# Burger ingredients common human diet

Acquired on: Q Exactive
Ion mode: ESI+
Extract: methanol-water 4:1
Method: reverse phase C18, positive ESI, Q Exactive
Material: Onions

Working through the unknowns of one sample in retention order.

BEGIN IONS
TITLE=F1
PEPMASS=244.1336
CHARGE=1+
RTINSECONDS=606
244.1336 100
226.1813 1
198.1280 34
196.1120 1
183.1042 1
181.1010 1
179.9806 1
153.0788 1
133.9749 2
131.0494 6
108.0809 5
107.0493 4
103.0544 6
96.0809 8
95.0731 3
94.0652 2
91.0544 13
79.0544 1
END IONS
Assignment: Losses from the precursor: CH2O2 to 198.1280. Assigned ions: 198.1280 C14H16N+, 96.0809 C6H10N+, 91.0544 C7H7+. Tentatively 2-(2,5-dimethylpyrrol-1-yl)-3-phenylpropanoic acid, Cc1ccc(C)n1C(Cc1ccccc1)C(=O)O (C15H17NO2, [M+H]+). Confidence 0.57.
Possible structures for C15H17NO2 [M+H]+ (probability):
  2-(2,5-dimethylpyrrol-1-yl)-3-phenylpropanoic acid, Cc1ccc(C)n1C(Cc1ccccc1)C(=O)O (57%)
  2-(3,4-dimethylpyrrol-1-yl)-3-phenylpropanoic acid, Cc1cn(C(Cc2ccccc2)C(=O)O)cc1C (3%)
  something else (40%)

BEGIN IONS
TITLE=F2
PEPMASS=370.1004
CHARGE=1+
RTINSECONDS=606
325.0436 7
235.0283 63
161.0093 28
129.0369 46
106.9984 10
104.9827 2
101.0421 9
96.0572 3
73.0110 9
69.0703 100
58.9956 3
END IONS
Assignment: Low-mass fragments fit 69.0703 C5H9+.

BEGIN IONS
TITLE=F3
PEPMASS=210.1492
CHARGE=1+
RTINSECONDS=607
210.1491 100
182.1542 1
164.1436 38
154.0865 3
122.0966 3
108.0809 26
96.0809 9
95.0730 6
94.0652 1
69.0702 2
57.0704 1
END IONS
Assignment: Losses from the precursor: CH2O2 to 164.1436. Assigned ions: 164.1436 C11H18N+, 122.0966 C8H12N+, 108.0809 C7H10N+, 96.0809 C6H10N+. Tentatively 2-(2,5-dimethylpyrrol-1-yl)-4-methylpentanoic acid, Cc1ccc(C)n1C(CC(C)C)C(=O)O (C12H19NO2, [M+H]+). Likely class: Carboxylic acids and derivatives. Confidence 0.56.
Possible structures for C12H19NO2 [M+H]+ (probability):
  2-(2,5-dimethylpyrrol-1-yl)-4-methylpentanoic acid, Cc1ccc(C)n1C(CC(C)C)C(=O)O (56%)
  2-(2,5-dimethylpyrrol-1-yl)hexanoic acid, CCCCC(C(=O)O)n1c(C)ccc1C (6%)
  2-[2,5-dimethyl-1-(2-methylpropyl)pyrrol-3-yl]acetic acid, Cc1cc(CC(=O)O)c(C)n1CC(C)C (3%)
  something else (35%)

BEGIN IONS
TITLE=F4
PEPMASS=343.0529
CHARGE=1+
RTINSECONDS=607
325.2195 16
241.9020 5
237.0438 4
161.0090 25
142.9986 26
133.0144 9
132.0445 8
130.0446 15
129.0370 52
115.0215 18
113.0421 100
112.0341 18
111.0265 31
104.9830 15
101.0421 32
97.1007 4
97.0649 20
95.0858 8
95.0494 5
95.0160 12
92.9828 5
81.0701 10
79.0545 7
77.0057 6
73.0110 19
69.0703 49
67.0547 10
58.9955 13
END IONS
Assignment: Low-mass fragments fit 97.0649 C6H9O+, 95.0858 C7H11+, 95.0494 C6H7O+, 81.0701 C6H9+, 79.0545 C6H7+, 69.0703 C5H9+, 67.0547 C5H7+. Tentative formulas, best first: C12H15N4O4S2+ 0.32.

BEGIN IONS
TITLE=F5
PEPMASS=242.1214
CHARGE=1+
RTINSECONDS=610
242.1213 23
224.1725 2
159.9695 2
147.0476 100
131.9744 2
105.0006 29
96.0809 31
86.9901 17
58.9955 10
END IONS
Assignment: Tentative formulas, best first: C12H20NO2S+ 0.90. If right, neutral C12H19NO2S, [M+H]+. If C12H20NO2S+: fragment formulas: 147.0476 C6H11O2S+, 105.0006 C3H5O2S+, 96.0809 C6H10N+, 86.9901 C3H3OS+.

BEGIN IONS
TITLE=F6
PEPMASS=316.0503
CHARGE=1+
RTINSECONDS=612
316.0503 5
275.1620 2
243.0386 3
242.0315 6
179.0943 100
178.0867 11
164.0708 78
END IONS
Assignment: Tentative formulas, best first: C14H16Cl2NO3+ 0.12.

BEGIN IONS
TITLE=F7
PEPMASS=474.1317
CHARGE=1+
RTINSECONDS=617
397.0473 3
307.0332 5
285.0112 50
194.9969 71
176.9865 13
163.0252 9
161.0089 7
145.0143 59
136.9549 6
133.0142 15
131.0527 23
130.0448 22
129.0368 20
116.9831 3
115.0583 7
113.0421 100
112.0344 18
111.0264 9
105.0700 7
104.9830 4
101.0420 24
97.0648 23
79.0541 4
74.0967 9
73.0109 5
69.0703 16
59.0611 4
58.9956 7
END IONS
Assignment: Low-mass fragments fit 105.0700 C8H9+, 97.0648 C6H9O+, 74.0967 C4H12N+, 69.0703 C5H9+.

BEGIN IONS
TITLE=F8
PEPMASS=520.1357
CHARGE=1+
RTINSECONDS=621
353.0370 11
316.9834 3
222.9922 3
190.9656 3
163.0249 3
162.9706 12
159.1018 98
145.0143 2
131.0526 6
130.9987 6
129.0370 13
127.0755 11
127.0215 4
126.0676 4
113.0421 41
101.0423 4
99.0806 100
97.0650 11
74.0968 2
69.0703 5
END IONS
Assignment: Low-mass fragments fit 159.1018 C8H15O3+, 127.0755 C7H11O2+, 99.0806 C6H11O+, 97.0650 C6H9O+, 69.0703 C5H9+.

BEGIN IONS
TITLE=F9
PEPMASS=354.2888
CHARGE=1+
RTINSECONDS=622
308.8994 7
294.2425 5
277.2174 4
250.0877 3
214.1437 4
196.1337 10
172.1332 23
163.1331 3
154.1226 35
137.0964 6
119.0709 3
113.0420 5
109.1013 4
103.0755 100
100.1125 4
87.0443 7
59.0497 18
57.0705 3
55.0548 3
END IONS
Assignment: Low-mass fragments fit 154.1226 C9H16NO+, 137.0964 C9H13O+, 103.0755 C5H11O2+, 87.0443 C4H7O2+, 59.0497 C3H7O+.

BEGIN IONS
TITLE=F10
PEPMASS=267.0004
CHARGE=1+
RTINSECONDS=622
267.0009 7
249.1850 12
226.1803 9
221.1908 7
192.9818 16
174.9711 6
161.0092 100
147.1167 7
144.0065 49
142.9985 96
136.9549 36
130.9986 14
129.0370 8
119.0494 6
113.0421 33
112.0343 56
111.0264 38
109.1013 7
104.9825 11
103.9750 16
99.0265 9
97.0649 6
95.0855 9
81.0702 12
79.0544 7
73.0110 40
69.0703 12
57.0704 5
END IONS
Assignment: Low-mass fragments fit 57.0704 C4H9+.

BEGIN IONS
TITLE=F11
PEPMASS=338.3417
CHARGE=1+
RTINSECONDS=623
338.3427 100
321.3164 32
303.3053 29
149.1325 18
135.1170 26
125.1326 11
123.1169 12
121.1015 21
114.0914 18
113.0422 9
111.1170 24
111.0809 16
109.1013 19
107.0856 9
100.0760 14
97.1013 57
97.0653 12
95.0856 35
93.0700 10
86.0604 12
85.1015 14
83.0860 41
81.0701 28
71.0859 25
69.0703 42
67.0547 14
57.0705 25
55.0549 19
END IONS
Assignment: Losses from the precursor: NH3 to 321.3164, H2O + NH3 to 303.3053. Peaks explained: 97.1013 C7H13+, 69.0703 C5H9+. C22H44NO+; most likely C22H43NO as [M+H]+. No structure assigned. Likely class: Fatty Acyls. Confidence 0.93.

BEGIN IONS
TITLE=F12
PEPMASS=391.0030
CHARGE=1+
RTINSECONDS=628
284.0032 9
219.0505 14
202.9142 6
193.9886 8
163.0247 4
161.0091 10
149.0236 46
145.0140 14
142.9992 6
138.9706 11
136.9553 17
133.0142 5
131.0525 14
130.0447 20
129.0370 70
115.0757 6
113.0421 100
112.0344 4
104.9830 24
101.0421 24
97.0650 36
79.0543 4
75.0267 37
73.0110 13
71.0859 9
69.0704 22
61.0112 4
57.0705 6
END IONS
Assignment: Low-mass fragments fit 115.0757 C6H11O2+, 97.0650 C6H9O+, 71.0859 C5H11+, 69.0704 C5H9+, 57.0705 C4H9+. Tentative formulas, best first: C14H12N2NaO6S2+ 0.25; C11H16KN2O7S2+ 0.12.

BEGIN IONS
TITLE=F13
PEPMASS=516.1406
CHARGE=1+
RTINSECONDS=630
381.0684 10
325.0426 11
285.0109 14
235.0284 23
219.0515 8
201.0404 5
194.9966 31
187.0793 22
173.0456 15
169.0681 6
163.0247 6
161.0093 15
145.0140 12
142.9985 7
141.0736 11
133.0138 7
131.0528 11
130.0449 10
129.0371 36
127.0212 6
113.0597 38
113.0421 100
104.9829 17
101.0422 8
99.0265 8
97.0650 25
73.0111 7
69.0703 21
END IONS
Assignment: Low-mass fragments fit 113.0597 C6H9O2+, 97.0650 C6H9O+, 69.0703 C5H9+.

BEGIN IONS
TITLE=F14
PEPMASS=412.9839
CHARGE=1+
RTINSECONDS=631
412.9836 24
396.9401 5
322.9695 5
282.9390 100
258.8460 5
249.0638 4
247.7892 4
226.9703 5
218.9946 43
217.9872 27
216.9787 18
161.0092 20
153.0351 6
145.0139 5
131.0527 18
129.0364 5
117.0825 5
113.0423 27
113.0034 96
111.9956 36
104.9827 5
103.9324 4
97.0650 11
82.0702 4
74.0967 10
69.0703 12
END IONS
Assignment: Low-mass fragments fit 145.0139 C5H5O5+, 97.0650 C6H9O+, 74.0967 C4H12N+, 69.0703 C5H9+.

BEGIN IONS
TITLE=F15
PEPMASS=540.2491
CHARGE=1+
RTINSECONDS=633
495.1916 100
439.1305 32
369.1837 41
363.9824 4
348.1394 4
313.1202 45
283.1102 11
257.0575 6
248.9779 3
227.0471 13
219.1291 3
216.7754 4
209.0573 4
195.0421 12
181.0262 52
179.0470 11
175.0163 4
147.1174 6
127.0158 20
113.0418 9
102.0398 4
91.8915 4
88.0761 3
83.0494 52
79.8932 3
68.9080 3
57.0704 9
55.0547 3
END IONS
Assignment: Losses from the precursor: C2H7N to 495.1916. Low-mass fragments fit 147.1174 C11H15+, 83.0494 C5H7O+, 57.0704 C4H9+.

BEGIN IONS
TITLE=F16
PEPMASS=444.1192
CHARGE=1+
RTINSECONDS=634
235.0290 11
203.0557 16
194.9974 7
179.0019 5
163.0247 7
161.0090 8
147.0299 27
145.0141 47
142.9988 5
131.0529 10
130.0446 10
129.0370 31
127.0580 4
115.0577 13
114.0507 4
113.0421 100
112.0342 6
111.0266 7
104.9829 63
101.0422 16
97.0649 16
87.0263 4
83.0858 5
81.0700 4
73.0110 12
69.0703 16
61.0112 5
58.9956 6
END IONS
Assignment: Low-mass fragments fit 97.0649 C6H9O+, 69.0703 C5H9+.

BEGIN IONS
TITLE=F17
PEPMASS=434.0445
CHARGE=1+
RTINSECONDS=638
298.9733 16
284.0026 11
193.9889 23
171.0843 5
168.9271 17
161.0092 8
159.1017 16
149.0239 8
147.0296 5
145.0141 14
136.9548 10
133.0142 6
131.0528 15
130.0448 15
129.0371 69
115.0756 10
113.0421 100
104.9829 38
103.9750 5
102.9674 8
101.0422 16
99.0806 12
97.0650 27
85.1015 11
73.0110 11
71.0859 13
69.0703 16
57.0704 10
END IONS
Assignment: Low-mass fragments fit 159.1017 C8H15O3+, 115.0756 C6H11O2+, 99.0806 C6H11O+, 97.0650 C6H9O+, 85.1015 C6H13+, 71.0859 C5H11+, 69.0703 C5H9+, 57.0704 C4H9+.

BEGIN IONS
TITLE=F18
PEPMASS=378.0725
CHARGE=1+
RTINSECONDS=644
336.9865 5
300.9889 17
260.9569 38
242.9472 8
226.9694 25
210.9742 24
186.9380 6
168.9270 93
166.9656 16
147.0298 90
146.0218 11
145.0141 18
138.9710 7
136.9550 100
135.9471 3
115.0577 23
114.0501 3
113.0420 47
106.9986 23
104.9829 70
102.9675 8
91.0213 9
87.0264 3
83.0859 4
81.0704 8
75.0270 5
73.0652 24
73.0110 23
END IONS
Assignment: Low-mass fragments fit 81.0704 C6H9+, 73.0652 C4H9O+.

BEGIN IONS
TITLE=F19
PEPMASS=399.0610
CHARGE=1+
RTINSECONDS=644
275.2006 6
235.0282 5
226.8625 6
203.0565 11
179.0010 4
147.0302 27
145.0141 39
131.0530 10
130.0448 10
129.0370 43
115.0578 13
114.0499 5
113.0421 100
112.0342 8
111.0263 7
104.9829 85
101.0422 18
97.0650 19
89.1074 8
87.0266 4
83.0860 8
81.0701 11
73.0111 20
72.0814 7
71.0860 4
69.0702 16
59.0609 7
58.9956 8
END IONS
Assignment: Low-mass fragments fit 97.0650 C6H9O+, 89.1074 C4H13N2+, 83.0860 C6H11+, 81.0701 C6H9+, 72.0814 C4H10N+, 69.0702 C5H9+, 59.0609 C2H7N2+.
